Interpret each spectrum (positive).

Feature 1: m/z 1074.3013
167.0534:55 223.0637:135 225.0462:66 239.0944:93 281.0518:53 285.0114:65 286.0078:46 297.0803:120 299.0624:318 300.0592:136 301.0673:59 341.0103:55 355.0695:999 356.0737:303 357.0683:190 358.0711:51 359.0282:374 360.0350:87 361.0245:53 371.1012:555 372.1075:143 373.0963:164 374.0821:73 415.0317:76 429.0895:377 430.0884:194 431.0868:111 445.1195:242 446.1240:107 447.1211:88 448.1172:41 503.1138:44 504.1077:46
Likely siloxane background ion. Observed at 12.3 min.

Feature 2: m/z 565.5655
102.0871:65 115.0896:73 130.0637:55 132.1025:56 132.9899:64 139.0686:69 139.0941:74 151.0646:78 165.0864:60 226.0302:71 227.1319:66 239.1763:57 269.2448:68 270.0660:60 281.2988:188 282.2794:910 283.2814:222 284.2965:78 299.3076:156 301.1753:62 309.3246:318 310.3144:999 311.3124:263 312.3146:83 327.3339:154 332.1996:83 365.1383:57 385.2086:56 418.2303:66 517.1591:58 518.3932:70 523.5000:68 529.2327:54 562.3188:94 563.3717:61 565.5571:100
The ion is C36H73N2O2+. This scan alone may not settle the call. Much of the strong signal is not assigned to this ion. Observed at 12.3 min.

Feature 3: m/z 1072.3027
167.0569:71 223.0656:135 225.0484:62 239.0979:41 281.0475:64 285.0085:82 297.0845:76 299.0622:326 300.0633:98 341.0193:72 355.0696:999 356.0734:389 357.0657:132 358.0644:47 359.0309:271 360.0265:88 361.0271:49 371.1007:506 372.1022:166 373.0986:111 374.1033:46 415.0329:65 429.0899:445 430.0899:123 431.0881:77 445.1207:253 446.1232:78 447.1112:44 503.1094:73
Likely siloxane background ion. Observed at 12.4 min.

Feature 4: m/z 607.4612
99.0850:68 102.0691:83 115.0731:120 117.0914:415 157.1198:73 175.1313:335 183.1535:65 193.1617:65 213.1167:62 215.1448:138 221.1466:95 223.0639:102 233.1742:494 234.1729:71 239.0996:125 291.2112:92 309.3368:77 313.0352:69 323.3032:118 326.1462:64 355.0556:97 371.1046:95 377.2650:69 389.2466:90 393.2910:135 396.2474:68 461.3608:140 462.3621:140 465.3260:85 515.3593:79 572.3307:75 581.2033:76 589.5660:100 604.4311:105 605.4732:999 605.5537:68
Likely siloxane background ion. This scan alone may not settle the call. Observed at 12.4 min.

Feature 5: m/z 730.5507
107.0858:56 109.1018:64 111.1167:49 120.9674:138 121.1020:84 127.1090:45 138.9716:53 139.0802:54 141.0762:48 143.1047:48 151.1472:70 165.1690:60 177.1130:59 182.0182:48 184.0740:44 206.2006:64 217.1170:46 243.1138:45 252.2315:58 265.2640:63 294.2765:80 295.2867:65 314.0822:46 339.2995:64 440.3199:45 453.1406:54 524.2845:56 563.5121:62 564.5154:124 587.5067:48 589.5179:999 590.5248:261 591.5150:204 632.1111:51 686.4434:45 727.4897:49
Fragments with one fitting formula: 121.1020 C9H13+, 109.1018 C8H13+. Observed at 12.5 min.

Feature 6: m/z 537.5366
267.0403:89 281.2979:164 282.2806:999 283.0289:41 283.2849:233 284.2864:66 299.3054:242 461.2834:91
Ion C34H69N2O2+, likely [M+H]+ of C34H68N2O2; structure open. Likely class: Fatty Acyls. Observed at 12.6 min.
Candidates for C34H68N2O2 [M+H]+, with the chance of each: N-[2-(hexadecanoylamino)ethyl]hexadecanamide, CCCCCCCCCCCCCCCC(=O)NCCNC(=O)CCCCCCCCCCCCCCC, p=51%; none of these, p=49%
Peaks: 281.2979: C18H37N2+; 282.2806: C18H36NO+; 299.3054: C18H39N2O+

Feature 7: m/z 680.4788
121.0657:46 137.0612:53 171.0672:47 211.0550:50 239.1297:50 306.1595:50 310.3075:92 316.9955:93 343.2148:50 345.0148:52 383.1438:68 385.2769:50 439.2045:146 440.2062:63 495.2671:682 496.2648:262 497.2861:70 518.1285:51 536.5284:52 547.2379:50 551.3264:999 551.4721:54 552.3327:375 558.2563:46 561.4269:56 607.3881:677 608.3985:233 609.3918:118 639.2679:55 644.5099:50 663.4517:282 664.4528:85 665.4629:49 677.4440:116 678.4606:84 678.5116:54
Best ion formula, uncertain: C42H67NO4P+. Likely class: Organic phosphoric acids and derivatives. Observed at 12.6 min.
Peaks: 121.0657: C8H9O+; 310.3075: C20H40NO+; 383.1438: C22H24O4P+; 439.2045: C26H32O4P+; 495.2671: C30H40O4P+; 496.2648: C29H39NO4P+; 497.2861: C30H42O4P+; 551.3264: C34H48O4P+; 607.3881: C38H56O4P+ (C4H11N lost); 663.4517: C42H64O4P+ (NH3 lost)

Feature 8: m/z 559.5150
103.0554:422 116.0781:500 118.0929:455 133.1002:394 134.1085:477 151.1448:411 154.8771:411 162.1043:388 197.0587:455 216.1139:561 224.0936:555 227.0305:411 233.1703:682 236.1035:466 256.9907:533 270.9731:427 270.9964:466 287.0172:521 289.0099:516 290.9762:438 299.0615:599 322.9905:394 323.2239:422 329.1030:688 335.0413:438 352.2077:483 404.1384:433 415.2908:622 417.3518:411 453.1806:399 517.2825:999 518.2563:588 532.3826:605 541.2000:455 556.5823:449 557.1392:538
Best ion formula, uncertain: C34H68N2NaO2+. Another ion of the same compound would help confirm this. Observed at 12.6 min.

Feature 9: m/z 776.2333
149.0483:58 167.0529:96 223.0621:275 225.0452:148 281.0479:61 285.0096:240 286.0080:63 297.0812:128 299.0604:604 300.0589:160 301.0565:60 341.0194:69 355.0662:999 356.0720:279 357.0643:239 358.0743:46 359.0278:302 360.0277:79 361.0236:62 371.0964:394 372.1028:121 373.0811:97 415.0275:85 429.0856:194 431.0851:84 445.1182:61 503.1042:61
Likely siloxane background ion. Observed at 12.7 min.

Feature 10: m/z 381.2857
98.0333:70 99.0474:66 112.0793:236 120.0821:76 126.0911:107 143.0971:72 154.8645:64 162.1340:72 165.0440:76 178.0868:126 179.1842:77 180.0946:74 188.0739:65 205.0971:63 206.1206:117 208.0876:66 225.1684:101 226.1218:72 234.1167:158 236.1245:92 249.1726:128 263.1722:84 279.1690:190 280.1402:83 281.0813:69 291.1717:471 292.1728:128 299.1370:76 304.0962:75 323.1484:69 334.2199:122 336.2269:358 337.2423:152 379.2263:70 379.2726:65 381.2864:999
Best ion formula, uncertain: C20H37N4O3+. This scan alone may not settle the call. Observed at 12.8 min.

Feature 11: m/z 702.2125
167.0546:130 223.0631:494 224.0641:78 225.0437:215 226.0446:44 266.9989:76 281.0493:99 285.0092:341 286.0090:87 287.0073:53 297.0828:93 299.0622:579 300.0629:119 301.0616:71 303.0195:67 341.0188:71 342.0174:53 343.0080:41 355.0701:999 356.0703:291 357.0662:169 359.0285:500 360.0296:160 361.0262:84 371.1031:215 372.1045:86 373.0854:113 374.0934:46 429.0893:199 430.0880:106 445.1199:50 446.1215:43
Likely siloxane background ion. Observed at 12.9 min.

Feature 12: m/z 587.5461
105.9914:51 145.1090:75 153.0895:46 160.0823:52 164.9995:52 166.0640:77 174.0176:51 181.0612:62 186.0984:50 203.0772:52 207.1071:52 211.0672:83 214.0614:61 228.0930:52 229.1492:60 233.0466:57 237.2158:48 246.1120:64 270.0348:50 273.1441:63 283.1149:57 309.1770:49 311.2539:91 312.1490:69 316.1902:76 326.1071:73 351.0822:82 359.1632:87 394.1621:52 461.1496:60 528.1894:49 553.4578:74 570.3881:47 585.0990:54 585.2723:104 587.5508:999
The ion is C36H72N2NaO2+. Another ion of the same compound would help confirm this. Observed at 13.0 min.

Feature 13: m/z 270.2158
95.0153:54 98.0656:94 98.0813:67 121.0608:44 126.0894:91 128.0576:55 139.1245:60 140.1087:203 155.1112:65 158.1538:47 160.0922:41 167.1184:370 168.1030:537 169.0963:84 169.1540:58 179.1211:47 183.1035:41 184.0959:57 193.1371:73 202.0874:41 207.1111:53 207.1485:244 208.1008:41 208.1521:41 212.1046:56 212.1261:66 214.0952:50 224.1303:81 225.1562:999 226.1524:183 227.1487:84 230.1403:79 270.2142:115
Best ion formula, uncertain: C14H28N3O2+. This scan alone may not settle the call. Observed at 13.0 min.
Peaks: 126.0894: C7H12NO+; 139.1245: C8H15N2+; 140.1087: C8H14NO+; 158.1538: C9H20NO+; 167.1184: C9H15N2O+; 168.1030: C9H14NO2+; 169.0963: C8H13N2O2+; 207.1485: C12H19N2O+ (C2H9NO lost); 226.1524: C11H20N3O2+ (C3H8 lost)

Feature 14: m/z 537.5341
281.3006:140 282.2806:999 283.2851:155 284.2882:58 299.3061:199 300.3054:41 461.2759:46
[M+H]+ of C34H68N2O2; a weak lead is N-[2-(hexadecanoylamino)ethyl]hexadecanamide, CCCCCCCCCCCCCCCC(=O)NCCNC(=O)CCCCCCCCCCCCCCC or something close to it. This scan alone may not settle the call. Observed at 13.1 min.
Candidates for C34H68N2O2 [M+H]+, with the chance of each: N-[2-(hexadecanoylamino)ethyl]hexadecanamide, CCCCCCCCCCCCCCCC(=O)NCCNC(=O)CCCCCCCCCCCCCCC, p=70%; none of these, p=30%
Peaks: 282.2806: C18H36NO+; 299.3061: C18H39N2O+

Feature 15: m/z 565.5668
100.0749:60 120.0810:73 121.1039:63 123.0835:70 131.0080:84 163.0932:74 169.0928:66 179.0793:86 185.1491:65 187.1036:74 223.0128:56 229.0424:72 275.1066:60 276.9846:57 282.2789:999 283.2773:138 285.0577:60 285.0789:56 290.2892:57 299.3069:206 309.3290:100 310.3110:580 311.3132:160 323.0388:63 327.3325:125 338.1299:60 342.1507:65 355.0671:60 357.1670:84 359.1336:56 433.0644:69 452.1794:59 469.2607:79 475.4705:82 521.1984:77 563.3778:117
[M+H]+ of C36H72N2O2; a weak lead is N-[2-(hexadecanoylamino)ethyl]octadecanamide, CCCCCCCCCCCCCCCCCC(=O)NCCNC(=O)CCCCCCCCCCCCCCC or something close to it. This scan alone may not settle the call. Observed at 13.1 min.
Candidates for C36H72N2O2 [M+H]+, with the chance of each: N-[2-(hexadecanoylamino)ethyl]octadecanamide, CCCCCCCCCCCCCCCCCC(=O)NCCNC(=O)CCCCCCCCCCCCCCC, p=69%; none of these, p=31%
Peaks: 100.0749: C5H10NO+; 120.0810: C8H10N+; 282.2789: C18H36NO+; 283.2773: C17H35N2O+; 299.3069: C18H39N2O+; 309.3290: C20H41N2+; 310.3110: C20H40NO+

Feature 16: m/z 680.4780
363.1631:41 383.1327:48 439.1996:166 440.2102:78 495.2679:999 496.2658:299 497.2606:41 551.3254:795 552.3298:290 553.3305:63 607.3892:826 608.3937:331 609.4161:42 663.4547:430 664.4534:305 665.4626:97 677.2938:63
Best ion formula, uncertain: C42H67NO4P+. Observed at 13.3 min.
Peaks: 439.1996: C26H32O4P+; 495.2679: C30H40O4P+; 496.2658: C29H39NO4P+; 551.3254: C34H48O4P+; 607.3892: C38H56O4P+ (C4H11N lost); 663.4547: C42H64O4P+ (NH3 lost); 664.4534: C41H63NO4P+ (CH4 lost)

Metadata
Species named by the depositors: Colostethus panamansis
MS platform: maXis
Study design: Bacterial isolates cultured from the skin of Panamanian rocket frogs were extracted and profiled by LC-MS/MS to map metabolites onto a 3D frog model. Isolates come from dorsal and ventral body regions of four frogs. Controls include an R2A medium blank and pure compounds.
Medium: R2A broth
Setting: dorsal skin
Extract: ethyl acetate
Title: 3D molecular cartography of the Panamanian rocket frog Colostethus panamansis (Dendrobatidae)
